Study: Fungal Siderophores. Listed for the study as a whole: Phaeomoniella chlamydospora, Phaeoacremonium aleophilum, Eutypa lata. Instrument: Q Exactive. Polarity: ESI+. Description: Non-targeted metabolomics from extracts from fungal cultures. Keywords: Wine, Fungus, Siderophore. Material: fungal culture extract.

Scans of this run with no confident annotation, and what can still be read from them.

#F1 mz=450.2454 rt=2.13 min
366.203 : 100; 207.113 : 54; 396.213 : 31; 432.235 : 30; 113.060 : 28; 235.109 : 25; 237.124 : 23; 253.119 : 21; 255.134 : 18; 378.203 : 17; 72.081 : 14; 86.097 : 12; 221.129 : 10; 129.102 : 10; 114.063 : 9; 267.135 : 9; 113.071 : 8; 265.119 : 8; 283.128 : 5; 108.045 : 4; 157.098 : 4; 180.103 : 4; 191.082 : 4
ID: Neutral losses: H2O to 432.235, 3 H2O to 396.213. By mass alone: 129.102 C6H13N2O+, 113.071 C5H9N2O+, 113.060 C6H9O2+, 86.097 C5H12N+, 72.081 C4H10N+.

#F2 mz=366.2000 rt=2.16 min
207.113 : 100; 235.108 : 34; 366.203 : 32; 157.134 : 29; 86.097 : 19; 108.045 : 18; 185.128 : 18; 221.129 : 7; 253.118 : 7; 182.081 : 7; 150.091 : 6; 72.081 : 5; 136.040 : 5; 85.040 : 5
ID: Tentative composition C18H28N3O5+.
Annotated peaks: 366.203 C18H28N3O5+ precursor | 253.118 C12H17N2O4+ (C6H11NO lost) | 235.108 C12H15N2O3+ (C6H13NO2 lost) | 221.129 C12H17N2O2+ (C6H11NO3 lost) | 207.113 C11H15N2O2+ (C7H13NO3 lost) | 185.128 C9H17N2O2+ (C9H11NO3 lost) | 182.081 C9H12NO3+ (C9H16N2O2 lost) | 157.134 C8H17N2O+ | 150.091 C9H12NO+ | 136.040 C7H6NO2+ | 108.045 C6H6NO+ | 86.097 C5H12N+ | 85.040 C3H5N2O+ | 72.081 C4H10N+

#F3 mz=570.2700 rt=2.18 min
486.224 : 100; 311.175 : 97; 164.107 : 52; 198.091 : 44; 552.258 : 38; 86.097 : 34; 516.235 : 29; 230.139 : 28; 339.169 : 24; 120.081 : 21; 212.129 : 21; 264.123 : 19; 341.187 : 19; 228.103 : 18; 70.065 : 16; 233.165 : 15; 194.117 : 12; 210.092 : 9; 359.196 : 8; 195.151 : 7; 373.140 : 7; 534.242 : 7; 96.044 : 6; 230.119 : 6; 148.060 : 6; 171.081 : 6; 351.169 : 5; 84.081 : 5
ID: Neutral losses: H2O to 552.258. By mass alone: 164.107 C10H14NO+, 120.081 C8H10N+, 96.044 C5H6NO+, 86.097 C5H12N+, 84.081 C5H10N+, 70.065 C4H8N+. Often a marker: 120.081 (phenylalanine immonium), 86.097 (leucine or isoleucine immonium), 70.065 (proline immonium); isomers are possible.

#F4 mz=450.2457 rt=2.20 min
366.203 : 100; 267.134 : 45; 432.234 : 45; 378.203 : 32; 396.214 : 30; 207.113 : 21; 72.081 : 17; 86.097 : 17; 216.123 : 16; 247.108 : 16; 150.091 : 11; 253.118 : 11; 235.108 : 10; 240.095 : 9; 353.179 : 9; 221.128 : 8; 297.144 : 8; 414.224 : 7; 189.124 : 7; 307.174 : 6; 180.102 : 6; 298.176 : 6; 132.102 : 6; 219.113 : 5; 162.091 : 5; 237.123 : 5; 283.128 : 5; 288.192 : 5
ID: Neutral losses: H2O to 432.234, 3 H2O to 396.214. By mass alone: 150.091 C9H12NO+, 132.102 C6H14NO2+, 86.097 C5H12N+, 72.081 C4H10N+. Often a marker: 86.097 (leucine or isoleucine immonium); isomers are possible. Tentative formulas, best first: C19H36N3O9+ (score 0.33, explains 88%).

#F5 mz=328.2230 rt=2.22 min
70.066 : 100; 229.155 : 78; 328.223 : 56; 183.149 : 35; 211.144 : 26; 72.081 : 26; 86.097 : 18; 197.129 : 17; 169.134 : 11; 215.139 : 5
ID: [M+H]+ of C16H29N3O4; a weak lead is Diprotin B, CC(C)CC(NC(=O)C1CCCN1C(=O)C(N)C(C)C)C(=O)O or something close to it. Likely class: Carboxylic acids and derivatives.
Structure candidates for C16H29N3O4 [M+H]+, most likely first: Diprotin B, CC(C)CC(NC(=O)C1CCCN1C(=O)C(N)C(C)C)C(=O)O (0.30) | CCC(C)C(NC(=O)C1CCCN1C(=O)C(N)C(C)C)C(=O)O (0.11) | not listed (0.59)
Annotated peaks: 328.223 C16H30N3O4+ precursor | 229.155 C11H21N2O3+ (C5H9NO lost) | 215.139 C10H19N2O3+ (C6H11NO lost) | 211.144 C11H19N2O2+ (C5H11NO2 lost) | 197.129 C10H17N2O2+ (C6H13NO2 lost) | 183.149 C10H19N2O+ (C6H11NO3 lost) | 169.134 C9H17N2O+ (C7H13NO3 lost) | 86.097 C5H12N+ | 72.081 C4H10N+ | 70.066 C4H8N+

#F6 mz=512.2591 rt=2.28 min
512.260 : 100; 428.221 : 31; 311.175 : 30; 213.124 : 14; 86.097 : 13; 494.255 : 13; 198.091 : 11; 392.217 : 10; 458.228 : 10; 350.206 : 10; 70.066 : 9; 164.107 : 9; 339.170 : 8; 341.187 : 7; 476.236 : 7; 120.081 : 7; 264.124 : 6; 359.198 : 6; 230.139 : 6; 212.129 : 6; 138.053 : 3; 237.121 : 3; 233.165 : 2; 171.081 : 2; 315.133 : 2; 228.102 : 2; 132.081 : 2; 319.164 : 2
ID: Tentative composition C22H39N3NaO9+. A better scan would help confirm this.
Annotated peaks: 512.260 C22H39N3NaO9+ precursor | 392.217 C18H31N3NaO5+ (C4H8O4 lost) | 359.198 C20H27N2O4+ (C2H12NNaO5 lost) | 350.206 C16H29N3NaO4+ (C6H10O5 lost) | 341.187 C20H25N2O3+ (C2H14NNaO6 lost) | 339.170 C20H23N2O3+ (C2H16NNaO6 lost) | 319.164 C15H24N2NaO4+ (C7H15NO5 lost) | 311.175 C19H23N2O2+ | 264.124 C14H18NO4+ | 237.121 C10H18N2NaO3+ | 233.165 C14H21N2O+ | 230.139 C11H20NO4+ | 228.102 C14H14NO2+ | 213.124 C10H17N2O3+ | 212.129 C11H18NO3+ | 198.091 C13H12NO+ | 171.081 C12H11O+ | 164.107 C10H14NO+ | 138.053 C5H9NNaO2+ | 132.081 C9H10N+ | 120.081 C8H10N+ | 86.097 C5H12N+ | 70.066 C4H8N+

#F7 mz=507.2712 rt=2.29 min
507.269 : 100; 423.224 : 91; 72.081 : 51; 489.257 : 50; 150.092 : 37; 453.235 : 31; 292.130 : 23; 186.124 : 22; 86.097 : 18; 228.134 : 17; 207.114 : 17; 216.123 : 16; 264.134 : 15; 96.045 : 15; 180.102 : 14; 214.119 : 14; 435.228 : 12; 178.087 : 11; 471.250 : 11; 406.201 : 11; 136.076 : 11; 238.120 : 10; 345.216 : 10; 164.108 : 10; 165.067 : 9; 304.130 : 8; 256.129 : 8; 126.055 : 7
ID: Neutral losses: 2 H2O to 471.250. By mass alone: 164.108 C10H14NO+, 150.092 C9H12NO+, 136.076 C8H10NO+, 126.055 C6H8NO2+, 96.045 C5H6NO+, 86.097 C5H12N+, 72.081 C4H10N+. Often a marker: 86.097 (leucine or isoleucine immonium); isomers are possible.

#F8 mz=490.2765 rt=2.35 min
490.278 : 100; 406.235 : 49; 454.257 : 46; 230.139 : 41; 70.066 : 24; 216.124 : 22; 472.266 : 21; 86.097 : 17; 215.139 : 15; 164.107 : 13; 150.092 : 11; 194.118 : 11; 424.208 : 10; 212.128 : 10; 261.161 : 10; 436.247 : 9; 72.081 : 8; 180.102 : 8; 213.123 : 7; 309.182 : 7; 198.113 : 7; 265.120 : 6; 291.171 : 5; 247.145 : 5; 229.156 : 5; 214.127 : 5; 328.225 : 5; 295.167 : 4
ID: Likely formula C22H39N3O9 ([M+H]+, ion C22H40N3O9+). Likely class: Carboxylic acids and derivatives.
Annotated peaks: 490.278 C22H40N3O9+ precursor | 472.266 C22H38N3O8+ (H2O lost) | 454.257 C22H36N3O7+ (2 H2O lost) | 424.208 C20H30N3O7+ (C2H10O2 lost) | 406.235 C21H32N3O5+ (CH8O4 lost) | 328.225 C16H30N3O4+ (C6H10O5 lost) | 309.182 C16H25N2O4+ (C6H15NO5 lost) | 295.167 C15H23N2O4+ (C7H17NO5 lost) | 261.161 C15H21N2O2+ | 247.145 C14H19N2O2+ | 230.139 C11H20NO4+ | 229.156 C11H21N2O3+ | 216.124 C10H18NO4+ | 215.139 C10H19N2O3+ | 213.123 C10H17N2O3+ | 212.128 C11H18NO3+ | 198.113 C10H16NO3+ | 194.118 C11H16NO2+ | 180.102 C10H14NO2+ | 164.107 C10H14NO+ | 150.092 C9H12NO+ | 86.097 C5H12N+ | 72.081 C4H10N+ | 70.066 C4H8N+
